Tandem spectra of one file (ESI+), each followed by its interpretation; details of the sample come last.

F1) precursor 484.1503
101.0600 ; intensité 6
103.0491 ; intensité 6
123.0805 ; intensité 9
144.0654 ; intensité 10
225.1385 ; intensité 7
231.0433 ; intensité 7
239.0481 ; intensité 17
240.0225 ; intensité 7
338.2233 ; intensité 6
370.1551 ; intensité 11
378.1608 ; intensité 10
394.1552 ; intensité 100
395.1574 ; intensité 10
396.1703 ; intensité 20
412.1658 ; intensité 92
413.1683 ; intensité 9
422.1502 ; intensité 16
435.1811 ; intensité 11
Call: By mass alone: 144.0654 C6H10NO3+, 123.0805 C8H11O+, 101.0600 C5H9O2+. Retention time: 4.5 min.

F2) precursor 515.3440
103.1230 ; intensité 30 C5H15N2+
145.1337 ; intensité 8 C7H17N2O+
187.1443 ; intensité 7 C9H19N2O2+
213.1235 ; intensité 7 C10H17N2O3+
231.1341 ; intensité 5 C10H19N2O4+
241.2276 ; intensité 7 C14H29N2O+
257.2226 ; intensité 97 C14H29N2O2+
258.2263 ; intensité 9
259.1291 ; intensité 100 C11H19N2O5+
260.1328 ; intensité 7
324.1922 ; intensité 3
331.2343 ; intensité 3
413.2285 ; intensité 3
469.3386 ; intensité 3
479.3238 ; intensité 3
497.3339 ; intensité 51 C25H45N4O6+ loss of H2O
498.3371 ; intensité 9
515.3444 ; intensité 34 precursor
Call: Ion C25H47N4O7+, likely [M+H]+ of C25H46N4O7; structure open. (p = 0.88). Retention time: 4.3 min.

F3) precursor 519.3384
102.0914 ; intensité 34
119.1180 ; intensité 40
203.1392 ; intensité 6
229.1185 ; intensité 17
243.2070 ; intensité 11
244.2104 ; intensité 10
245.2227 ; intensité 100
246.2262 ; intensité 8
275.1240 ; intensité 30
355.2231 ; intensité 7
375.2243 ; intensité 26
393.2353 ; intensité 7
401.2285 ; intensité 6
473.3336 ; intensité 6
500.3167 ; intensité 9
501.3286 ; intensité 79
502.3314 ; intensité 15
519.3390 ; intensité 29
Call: Losses from the precursor: H2O to 501.3286. By mass alone: 119.1180 C5H15N2O+, 102.0914 C5H12NO+. Candidate ion formulas, none certain: C24H47N4O8+, score 0.32. Retention time: 4.3 min.

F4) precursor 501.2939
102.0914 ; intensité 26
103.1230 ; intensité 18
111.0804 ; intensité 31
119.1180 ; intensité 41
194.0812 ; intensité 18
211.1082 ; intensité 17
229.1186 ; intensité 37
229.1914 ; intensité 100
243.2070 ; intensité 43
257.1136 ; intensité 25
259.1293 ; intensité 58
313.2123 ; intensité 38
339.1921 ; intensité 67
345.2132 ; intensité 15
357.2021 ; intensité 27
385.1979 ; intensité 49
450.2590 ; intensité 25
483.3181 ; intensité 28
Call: By mass alone: 119.1180 C5H15N2O+, 111.0804 C7H11O+, 103.1230 C5H15N2+, 102.0914 C5H12NO+. Candidate ion formulas, none certain: C23H41N4O8+, score 0.10. Retention time: 4.1 min.

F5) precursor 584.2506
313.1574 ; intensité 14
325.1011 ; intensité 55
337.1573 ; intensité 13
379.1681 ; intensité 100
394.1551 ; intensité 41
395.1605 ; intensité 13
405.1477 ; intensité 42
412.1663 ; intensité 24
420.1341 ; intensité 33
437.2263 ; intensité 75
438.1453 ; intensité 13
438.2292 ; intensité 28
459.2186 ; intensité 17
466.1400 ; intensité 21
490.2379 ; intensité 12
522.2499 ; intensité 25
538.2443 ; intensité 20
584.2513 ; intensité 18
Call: Losses from the precursor: CH2O2 to 538.2443. Retention time: 4.5 min.

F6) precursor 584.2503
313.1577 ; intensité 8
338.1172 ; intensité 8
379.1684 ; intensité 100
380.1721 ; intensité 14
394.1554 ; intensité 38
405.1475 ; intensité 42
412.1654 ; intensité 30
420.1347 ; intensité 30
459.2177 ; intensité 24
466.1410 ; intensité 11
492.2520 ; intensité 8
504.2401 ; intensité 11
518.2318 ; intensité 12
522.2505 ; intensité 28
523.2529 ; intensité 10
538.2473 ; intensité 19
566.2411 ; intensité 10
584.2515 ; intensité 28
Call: Losses from the precursor: H2O to 566.2411. Retention time: 4.3 min.

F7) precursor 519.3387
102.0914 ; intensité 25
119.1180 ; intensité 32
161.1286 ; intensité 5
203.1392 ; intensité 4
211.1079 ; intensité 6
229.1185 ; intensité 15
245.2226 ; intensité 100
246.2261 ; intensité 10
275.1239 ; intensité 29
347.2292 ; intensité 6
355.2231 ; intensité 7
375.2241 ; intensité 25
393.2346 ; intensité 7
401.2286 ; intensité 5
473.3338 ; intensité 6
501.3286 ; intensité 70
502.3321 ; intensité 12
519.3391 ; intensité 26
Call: Losses from the precursor: H2O to 501.3286. By mass alone: 119.1180 C5H15N2O+, 102.0914 C5H12NO+. Candidate ion formulas, none certain: C24H47N4O8+, score 0.39. Retention time: 4.1 min.

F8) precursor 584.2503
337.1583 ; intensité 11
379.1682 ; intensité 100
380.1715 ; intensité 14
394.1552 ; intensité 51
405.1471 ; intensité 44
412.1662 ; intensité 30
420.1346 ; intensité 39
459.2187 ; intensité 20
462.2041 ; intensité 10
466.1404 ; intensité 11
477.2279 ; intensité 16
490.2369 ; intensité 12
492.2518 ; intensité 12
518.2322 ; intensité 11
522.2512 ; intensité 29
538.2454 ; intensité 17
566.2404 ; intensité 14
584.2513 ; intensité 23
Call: Losses from the precursor: H2O to 566.2404, CH2O2 to 538.2454. Retention time: 4.2 min.

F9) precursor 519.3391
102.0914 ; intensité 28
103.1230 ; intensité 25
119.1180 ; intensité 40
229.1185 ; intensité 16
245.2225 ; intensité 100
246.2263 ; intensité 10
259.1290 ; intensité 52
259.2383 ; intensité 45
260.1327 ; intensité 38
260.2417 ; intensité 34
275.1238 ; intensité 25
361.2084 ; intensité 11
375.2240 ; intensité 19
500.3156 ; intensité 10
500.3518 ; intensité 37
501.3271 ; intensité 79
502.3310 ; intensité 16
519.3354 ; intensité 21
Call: Losses from the precursor: H2O to 501.3271. By mass alone: 119.1180 C5H15N2O+, 103.1230 C5H15N2+, 102.0914 C5H12NO+. Candidate ion formulas, none certain: C24H47N4O8+, score 0.18. Retention time: 4.5 min.

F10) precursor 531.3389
102.0913 ; intensité 7 C5H12NO+
119.1180 ; intensité 9 C5H15N2O+
128.1069 ; intensité 7 C7H14NO+
145.1336 ; intensité 74 C7H17N2O+
229.1180 ; intensité 6 C10H17N2O4+
231.2068 ; intensité 36 C12H27N2O2+
255.1342 ; intensité 44 C12H19N2O4+
257.2223 ; intensité 6 C14H29N2O2+
265.1187 ; intensité 15 C13H17N2O4+
273.1445 ; intensité 7 C12H21N2O5+
373.2447 ; intensité 13 C17H33N4O5+
383.2290 ; intensité 19 C18H31N4O5+
401.2398 ; intensité 100 C18H33N4O6+
402.2435 ; intensité 13
419.2496 ; intensité 7 C18H35N4O7+
485.3332 ; intensité 10 C24H45N4O6+ loss of CH2O2
513.3284 ; intensité 35 C25H45N4O7+ loss of H2O
514.3320 ; intensité 6
Call: Best ion formula, uncertain: C25H47N4O8+. (p = 0.81). Retention time: 4.2 min.

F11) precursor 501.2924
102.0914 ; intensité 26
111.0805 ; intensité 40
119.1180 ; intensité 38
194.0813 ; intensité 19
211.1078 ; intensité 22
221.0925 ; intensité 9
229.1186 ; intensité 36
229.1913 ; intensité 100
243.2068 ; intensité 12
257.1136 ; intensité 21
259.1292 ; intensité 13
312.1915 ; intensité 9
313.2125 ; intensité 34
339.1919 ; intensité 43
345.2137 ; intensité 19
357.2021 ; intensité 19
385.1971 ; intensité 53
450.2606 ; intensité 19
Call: Candidate ion formulas, none certain: C23H41N4O8+, score 0.65. The first would be C23H40N4O8 as [M+H]+. Assuming C23H41N4O8+: fragments: 385.1971 C18H29N2O7+, 357.2021 C17H29N2O6+, 345.2137 C15H29N4O5+, 339.1919 C17H27N2O5+, 313.2125 C16H29N2O4+, 312.1915 C15H26N3O4+, 259.1292 C11H19N2O5+, 257.1136 C11H17N2O5+, 243.2068 C13H27N2O2+, 229.1913 C12H25N2O2+, 229.1186 C10H17N2O4+, 221.0925 C11H13N2O3+, 211.1078 C10H15N2O3+, 194.0813 C10H12NO3+, 119.1180 C5H15N2O+, 111.0805 C7H11O+, 102.0914 C5H12NO+. Retention time: 4.0 min.

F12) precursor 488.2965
102.0914 ; intensité 19 C5H12NO+
119.1179 ; intensité 26 C5H15N2O+
194.0813 ; intensité 36 C10H12NO3+
203.1392 ; intensité 45 C9H19N2O3+
211.1079 ; intensité 31 C10H15N2O3+
215.1754 ; intensité 20 C11H23N2O2+
229.1186 ; intensité 47 C10H17N2O4+
231.2068 ; intensité 97 C12H27N2O2+
257.1127 ; intensité 17 C11H17N2O5+
275.1240 ; intensité 100 C11H19N2O6+
315.2280 ; intensité 59 C16H31N2O4+
322.1761 ; intensité 19
340.1870 ; intensité 36 C16H26N3O5+
341.2077 ; intensité 49 C17H29N2O5+
358.1971 ; intensité 16 C16H28N3O6+
359.2180 ; intensité 27 C17H31N2O6+
387.2128 ; intensité 26 C18H31N2O7+
471.2809 ; intensité 13
Call: Best ion formula, uncertain: C23H42N3O8+. (p = 0.56). Retention time: 4.2 min.

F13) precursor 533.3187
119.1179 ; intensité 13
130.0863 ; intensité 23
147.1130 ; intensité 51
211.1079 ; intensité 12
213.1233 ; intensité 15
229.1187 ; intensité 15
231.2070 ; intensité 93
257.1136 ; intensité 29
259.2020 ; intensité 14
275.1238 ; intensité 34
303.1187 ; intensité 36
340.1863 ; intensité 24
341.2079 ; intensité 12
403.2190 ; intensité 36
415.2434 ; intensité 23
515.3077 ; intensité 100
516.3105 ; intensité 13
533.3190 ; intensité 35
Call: Losses from the precursor: H2O to 515.3077. Candidate ion formulas, none certain: C24H45N4O9+, score 0.82. The first would be C24H44N4O9 as [M+H]+. Assuming C24H45N4O9+: assigned ions: 515.3077 C24H43N4O8+, 415.2434 C20H35N2O7+, 403.2190 C17H31N4O7+, 341.2079 C17H29N2O5+, 340.1863 C16H26N3O5+, 303.1187 C12H19N2O7+, 275.1238 C11H19N2O6+, 259.2020 C13H27N2O3+, 257.1136 C11H17N2O5+, 231.2070 C12H27N2O2+, 229.1187 C10H17N2O4+, 213.1233 C10H17N2O3+, 211.1079 C10H15N2O3+, 147.1130 C6H15N2O2+, 130.0863 C6H12NO2+, 119.1179 C5H15N2O+. Retention time: 3.6 min.

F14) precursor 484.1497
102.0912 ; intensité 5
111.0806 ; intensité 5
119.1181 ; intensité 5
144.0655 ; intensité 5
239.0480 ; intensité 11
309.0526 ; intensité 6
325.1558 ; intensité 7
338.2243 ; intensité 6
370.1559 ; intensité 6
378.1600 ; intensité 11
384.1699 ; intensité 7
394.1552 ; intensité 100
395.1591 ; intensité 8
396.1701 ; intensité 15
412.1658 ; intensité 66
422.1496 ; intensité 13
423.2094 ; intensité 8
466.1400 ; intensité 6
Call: By mass alone: 144.0655 C6H10NO3+, 119.1181 C5H15N2O+. Retention time: 4.4 min.

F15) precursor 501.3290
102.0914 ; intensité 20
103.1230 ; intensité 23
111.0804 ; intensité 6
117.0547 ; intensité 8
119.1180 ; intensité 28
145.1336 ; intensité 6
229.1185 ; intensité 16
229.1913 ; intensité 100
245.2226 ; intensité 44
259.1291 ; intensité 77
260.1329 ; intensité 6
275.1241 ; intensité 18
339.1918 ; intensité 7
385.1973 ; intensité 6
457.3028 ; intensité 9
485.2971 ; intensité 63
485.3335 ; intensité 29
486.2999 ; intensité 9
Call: By mass alone: 145.1336 C7H17N2O+, 119.1180 C5H15N2O+, 117.0547 C5H9O3+, 111.0804 C7H11O+, 103.1230 C5H15N2+, 102.0914 C5H12NO+. Candidate ion formulas, none certain: C24H45N4O7+, score 0.22. Retention time: 4.0 min.

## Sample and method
Organism or sample type: Pedobacter sp. CF074
Mass spectrometer: Q Exactive
Preparation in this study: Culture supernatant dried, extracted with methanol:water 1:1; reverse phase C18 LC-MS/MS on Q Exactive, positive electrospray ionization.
Extract: methanol-water (1:1)
Method: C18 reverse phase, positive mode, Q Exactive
Material: culture supernatant
Medium: R2A
Strain: Pedobacter sp. CF074
Title: Populus trees 153 microbial isolates
